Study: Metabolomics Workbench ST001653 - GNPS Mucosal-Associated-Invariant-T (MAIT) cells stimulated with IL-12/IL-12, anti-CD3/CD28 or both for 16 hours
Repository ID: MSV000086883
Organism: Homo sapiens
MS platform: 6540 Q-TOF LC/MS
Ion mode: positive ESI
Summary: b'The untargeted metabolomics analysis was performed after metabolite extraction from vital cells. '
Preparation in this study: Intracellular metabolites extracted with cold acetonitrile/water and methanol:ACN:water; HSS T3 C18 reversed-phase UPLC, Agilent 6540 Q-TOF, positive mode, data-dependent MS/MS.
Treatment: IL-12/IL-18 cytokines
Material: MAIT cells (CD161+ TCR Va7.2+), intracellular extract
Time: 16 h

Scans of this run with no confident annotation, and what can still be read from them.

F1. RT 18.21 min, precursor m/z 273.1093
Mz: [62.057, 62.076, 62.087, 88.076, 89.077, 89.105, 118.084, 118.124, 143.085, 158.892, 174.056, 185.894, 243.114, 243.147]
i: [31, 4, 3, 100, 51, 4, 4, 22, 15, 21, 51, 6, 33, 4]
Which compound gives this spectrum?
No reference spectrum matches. No formula scored well.

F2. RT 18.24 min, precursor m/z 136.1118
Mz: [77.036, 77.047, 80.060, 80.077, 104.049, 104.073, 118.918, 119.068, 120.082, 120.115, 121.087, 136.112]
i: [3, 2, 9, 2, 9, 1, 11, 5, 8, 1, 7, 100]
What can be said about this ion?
Best ion formula, uncertain: C9H14N+.

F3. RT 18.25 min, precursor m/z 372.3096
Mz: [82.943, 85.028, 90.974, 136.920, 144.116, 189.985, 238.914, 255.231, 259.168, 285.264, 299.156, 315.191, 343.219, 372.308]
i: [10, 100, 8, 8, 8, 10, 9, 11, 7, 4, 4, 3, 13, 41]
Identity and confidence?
Best ion formula, uncertain: C21H42NO4+.
Peaks:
  372.308: precursor
  255.231: C16H31O2+
  85.028: C4H5O2+

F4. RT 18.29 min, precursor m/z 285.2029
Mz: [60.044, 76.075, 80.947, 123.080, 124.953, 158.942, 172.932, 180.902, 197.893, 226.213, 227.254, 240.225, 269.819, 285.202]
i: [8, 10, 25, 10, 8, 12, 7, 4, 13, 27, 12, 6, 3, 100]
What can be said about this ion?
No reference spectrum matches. No formula scored well.

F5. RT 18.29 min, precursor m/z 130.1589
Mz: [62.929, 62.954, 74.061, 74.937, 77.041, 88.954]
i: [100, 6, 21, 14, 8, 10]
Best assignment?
Best ion formula, uncertain: C8H20N+. Much of the strong signal is not assigned to this ion.

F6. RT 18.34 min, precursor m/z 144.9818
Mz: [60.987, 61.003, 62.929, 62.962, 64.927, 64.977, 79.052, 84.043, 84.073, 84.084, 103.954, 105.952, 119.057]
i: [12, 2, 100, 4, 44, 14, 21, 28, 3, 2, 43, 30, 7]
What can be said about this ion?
Likely inorganic or metal-containing ion.

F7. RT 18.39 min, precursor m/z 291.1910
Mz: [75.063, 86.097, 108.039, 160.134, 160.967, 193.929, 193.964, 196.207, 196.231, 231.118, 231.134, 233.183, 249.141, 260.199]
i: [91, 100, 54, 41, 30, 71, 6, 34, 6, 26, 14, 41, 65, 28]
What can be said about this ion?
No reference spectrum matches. No formula scored well.

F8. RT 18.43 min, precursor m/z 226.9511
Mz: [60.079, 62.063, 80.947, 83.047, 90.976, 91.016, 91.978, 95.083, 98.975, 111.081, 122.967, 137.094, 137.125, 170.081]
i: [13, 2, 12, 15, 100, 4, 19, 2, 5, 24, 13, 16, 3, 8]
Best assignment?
Likely inorganic or metal-containing ion. A better scan would help confirm this.

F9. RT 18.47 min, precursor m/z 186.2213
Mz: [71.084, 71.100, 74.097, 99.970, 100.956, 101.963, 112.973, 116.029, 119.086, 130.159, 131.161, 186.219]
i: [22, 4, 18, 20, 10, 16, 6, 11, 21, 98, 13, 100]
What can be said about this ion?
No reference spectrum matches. Formula candidates: C12H28N+ (29% of fragment height). Neutral losses: C4H8 to 130.159.

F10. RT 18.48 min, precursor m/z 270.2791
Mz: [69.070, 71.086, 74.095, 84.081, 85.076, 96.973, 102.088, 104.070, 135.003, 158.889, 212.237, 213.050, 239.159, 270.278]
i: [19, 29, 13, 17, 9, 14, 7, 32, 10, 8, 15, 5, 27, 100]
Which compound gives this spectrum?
Composition C17H36NO+; not identified further. A better scan would help confirm this.

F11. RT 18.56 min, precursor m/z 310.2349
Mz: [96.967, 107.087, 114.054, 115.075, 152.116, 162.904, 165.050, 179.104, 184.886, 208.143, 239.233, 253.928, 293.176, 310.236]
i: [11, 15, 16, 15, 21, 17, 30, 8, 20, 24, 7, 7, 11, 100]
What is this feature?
Best ion formula, uncertain: C16H33NNaO3+. Another ion of the same compound would help confirm this.

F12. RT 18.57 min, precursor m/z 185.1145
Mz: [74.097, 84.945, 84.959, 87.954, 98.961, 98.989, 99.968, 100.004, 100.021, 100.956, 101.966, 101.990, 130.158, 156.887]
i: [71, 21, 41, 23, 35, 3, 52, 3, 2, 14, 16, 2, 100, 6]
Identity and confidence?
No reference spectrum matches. No formula scored well.

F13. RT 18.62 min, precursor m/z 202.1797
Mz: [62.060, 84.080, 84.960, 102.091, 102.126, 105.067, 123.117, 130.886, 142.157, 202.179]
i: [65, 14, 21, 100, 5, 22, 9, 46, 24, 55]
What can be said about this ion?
[M+H]+ of C11H23NO2, probably 4-Hydroxy-1-(2-hydroxyethyl)-2,2,6,6-tetramethylpiperidine, CC1(C)CC(O)CC(C)(C)N1CCO. A better scan would help confirm this.
Candidates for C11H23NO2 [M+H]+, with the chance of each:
  4-Hydroxy-1-(2-hydroxyethyl)-2,2,6,6-tetramethylpiperidine, CC1(C)CC(O)CC(C)(C)N1CCO 76%
  not listed 24%
Peaks:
  202.179: precursor
  123.117: C9H15+ (C2H9NO2 lost)
  102.091: C5H12NO+
  62.060: C2H8NO+

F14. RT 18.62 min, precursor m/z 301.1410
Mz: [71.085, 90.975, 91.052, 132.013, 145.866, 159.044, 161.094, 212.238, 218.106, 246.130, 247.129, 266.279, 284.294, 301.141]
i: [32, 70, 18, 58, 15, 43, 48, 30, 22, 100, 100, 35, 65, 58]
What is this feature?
Best ion formula, uncertain: C16H22NaO4+. A better scan would help confirm this. Much of the strong signal is not assigned to this ion.

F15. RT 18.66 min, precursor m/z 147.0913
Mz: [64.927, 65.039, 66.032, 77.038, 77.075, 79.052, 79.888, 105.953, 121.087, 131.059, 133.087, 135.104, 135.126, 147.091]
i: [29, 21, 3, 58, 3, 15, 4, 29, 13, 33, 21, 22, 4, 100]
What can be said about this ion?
[M+H]+ of C9H10N2; a weak lead is Dimethylbenzimidazole, Cc1cc2nc[nH]c2cc1C or something close to it.
